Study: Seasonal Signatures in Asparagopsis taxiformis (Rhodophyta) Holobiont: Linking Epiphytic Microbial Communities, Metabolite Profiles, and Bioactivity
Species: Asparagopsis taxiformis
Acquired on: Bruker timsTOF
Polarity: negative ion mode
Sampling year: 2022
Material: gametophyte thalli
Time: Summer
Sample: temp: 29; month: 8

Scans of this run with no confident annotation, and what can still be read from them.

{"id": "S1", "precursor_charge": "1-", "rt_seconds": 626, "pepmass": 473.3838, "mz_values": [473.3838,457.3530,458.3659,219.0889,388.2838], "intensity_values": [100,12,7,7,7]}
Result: Best ion formula, uncertain: C27H53O6-. This scan alone may not settle the call. (p = 0.82).
Annotated peaks: 473.3838: C27H53O6- precursor; 457.3530: C26H49O6- (CH4 lost)

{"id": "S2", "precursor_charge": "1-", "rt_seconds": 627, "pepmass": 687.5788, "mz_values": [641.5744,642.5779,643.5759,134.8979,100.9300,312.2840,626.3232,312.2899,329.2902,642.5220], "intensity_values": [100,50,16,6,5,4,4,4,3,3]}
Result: Reads as inorganic or metal-containing ion. (p = 0.80)

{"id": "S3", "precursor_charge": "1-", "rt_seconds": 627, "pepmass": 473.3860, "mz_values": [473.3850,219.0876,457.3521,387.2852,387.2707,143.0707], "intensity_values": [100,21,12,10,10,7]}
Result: Best ion formula, uncertain: C27H53O6-. This scan alone may not settle the call. (p = 0.82).
Annotated peaks: 473.3850: C27H53O6- precursor; 457.3521: C26H49O6- (CH4 lost); 219.0876: C9H15O6-; 143.0707: C7H11O3-

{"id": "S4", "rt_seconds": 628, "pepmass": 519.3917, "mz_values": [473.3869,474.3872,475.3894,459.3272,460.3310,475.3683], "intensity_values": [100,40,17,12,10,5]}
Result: The ion is C28H55O8-. This scan alone may not settle the call. (p = 0.96).
Annotated peaks: 473.3869: C27H53O6- (CH2O2 lost)

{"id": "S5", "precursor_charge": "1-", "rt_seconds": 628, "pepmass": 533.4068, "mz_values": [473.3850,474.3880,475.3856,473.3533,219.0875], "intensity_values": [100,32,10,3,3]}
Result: Best ion formula, uncertain: C29H57O8-. This ion alone may not settle the call. (p = 0.74).
Annotated peaks: 473.3850: C27H53O6- (C2H4O2 lost)

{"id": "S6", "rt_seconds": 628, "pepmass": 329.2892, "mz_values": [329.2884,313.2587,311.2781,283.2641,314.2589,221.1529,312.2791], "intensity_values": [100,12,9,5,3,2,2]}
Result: Best ion formula, uncertain: C20H41OS-. This scan alone may not settle the call.

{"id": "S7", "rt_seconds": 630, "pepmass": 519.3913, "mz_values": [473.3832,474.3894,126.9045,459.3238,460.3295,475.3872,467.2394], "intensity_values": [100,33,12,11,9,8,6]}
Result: The ion is C28H55O8-. This scan alone may not settle the call. (p = 0.96).
Annotated peaks: 473.3832: C27H53O6- (CH2O2 lost)

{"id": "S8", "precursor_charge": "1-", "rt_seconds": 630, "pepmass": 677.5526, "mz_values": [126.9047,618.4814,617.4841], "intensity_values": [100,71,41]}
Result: Reads as inorganic or metal-containing ion. This scan alone may not settle the call. (p = 0.78)

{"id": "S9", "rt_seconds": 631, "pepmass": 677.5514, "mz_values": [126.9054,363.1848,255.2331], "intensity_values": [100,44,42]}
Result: Reads as inorganic or metal-containing ion. This scan alone may not settle the call. (p = 0.78)

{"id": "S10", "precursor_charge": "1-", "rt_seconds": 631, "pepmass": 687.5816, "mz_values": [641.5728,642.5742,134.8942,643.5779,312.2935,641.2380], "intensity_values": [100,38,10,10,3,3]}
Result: Reads as inorganic or metal-containing ion. (p = 0.80)

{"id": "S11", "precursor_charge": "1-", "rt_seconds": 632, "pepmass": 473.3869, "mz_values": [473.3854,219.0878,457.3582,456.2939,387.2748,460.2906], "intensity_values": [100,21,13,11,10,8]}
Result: Best ion formula, uncertain: C27H53O6-. This scan alone may not settle the call.

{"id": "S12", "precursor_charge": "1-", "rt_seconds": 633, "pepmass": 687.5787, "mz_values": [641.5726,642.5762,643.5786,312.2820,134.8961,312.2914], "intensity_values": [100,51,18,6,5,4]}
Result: Reads as inorganic or metal-containing ion. (p = 0.80)

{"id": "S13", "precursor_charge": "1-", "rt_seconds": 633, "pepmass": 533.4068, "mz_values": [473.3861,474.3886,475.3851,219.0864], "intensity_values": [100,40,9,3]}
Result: Best ion formula, uncertain: C29H57O8-. This ion alone may not settle the call. (p = 0.60).
Annotated peaks: 473.3861: C27H53O6- (C2H4O2 lost)

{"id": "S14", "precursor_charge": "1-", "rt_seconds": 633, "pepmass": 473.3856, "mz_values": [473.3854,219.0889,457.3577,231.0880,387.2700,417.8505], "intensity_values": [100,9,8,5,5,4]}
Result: Best ion formula, uncertain: C27H53O6-. This scan alone may not settle the call.

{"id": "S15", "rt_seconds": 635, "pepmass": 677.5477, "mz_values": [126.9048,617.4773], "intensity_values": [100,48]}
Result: Reads as inorganic or metal-containing ion. This scan alone may not settle the call. (p = 0.78)

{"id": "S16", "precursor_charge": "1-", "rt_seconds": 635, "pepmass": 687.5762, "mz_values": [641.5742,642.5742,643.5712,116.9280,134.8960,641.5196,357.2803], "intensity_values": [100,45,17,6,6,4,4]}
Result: Reads as inorganic or metal-containing ion. (p = 0.80)

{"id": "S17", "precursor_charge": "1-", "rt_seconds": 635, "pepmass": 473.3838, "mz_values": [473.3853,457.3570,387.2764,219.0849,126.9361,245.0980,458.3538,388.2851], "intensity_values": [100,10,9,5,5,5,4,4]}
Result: Best ion formula, uncertain: C27H53O6-. This scan alone may not settle the call.

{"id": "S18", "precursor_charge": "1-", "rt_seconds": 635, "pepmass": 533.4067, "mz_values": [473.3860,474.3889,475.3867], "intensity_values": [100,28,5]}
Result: Best ion formula, uncertain: C29H57O8-. This ion alone may not settle the call. (p = 0.71).
Annotated peaks: 473.3860: C27H53O6- (C2H4O2 lost)

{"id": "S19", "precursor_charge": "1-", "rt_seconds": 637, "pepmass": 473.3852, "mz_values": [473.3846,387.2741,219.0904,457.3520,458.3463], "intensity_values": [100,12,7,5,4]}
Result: The ion is C27H53O6-. This scan alone may not settle the call. (p = 0.92).
Annotated peaks: 473.3846: C27H53O6- precursor; 457.3520: C26H49O6- (CH4 lost); 387.2741: C21H39O6- (C6H14 lost)

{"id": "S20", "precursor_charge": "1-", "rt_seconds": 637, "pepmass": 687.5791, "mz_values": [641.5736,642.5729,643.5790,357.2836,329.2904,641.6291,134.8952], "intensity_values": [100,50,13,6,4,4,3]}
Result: Reads as inorganic or metal-containing ion. (p = 0.80)

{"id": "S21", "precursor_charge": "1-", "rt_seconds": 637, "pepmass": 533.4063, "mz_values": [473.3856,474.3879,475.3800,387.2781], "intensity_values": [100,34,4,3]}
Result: Best ion formula, uncertain: C29H57O8-. This ion alone may not settle the call. (p = 0.83).
Annotated peaks: 473.3856: C27H53O6- (C2H4O2 lost)

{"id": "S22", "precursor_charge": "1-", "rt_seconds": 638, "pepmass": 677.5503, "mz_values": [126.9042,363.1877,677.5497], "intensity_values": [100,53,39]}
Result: Best ion formula, uncertain: C39H78ClO6-. This ion alone may not settle the call.

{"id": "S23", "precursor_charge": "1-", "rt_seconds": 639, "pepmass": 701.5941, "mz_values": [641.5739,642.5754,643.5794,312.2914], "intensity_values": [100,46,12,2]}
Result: Best ion formula, uncertain: C41H81O8-. This ion alone may not settle the call. (p = 0.59).
Annotated peaks: 641.5739: C39H77O6- (C2H4O2 lost)

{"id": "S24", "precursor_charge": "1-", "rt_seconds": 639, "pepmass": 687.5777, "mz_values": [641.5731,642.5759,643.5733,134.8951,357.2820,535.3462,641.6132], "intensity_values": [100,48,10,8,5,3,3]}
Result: Reads as inorganic or metal-containing ion. (p = 0.80)

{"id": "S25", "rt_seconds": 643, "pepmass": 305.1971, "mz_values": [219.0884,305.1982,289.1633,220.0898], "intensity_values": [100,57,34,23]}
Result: Best ion formula, uncertain: C15H29O6-. This scan alone may not settle the call. (p = 0.79).
Annotated peaks: 305.1982: C15H29O6- precursor; 219.0884: C9H15O6- (C6H14 lost)

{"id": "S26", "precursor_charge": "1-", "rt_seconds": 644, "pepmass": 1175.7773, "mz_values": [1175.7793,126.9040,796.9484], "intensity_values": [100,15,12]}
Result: Best ion formula, uncertain: C66H112O15P-. This scan alone may not settle the call.

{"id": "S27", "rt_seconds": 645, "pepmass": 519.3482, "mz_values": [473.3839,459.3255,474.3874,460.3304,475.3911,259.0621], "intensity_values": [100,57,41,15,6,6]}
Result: Best ion formula, uncertain: C34H47O4-. Some main peaks are unassigned, so the spectrum may be mixed. The spectrum may be mixed.

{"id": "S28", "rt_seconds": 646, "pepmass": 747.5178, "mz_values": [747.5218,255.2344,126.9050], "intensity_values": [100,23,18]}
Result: The ion is C40H76O10P-. This scan alone may not settle the call.

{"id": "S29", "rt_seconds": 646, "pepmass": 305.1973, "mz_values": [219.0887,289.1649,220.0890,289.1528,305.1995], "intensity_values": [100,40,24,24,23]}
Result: Best ion formula, uncertain: C15H29O6-. This scan alone may not settle the call.
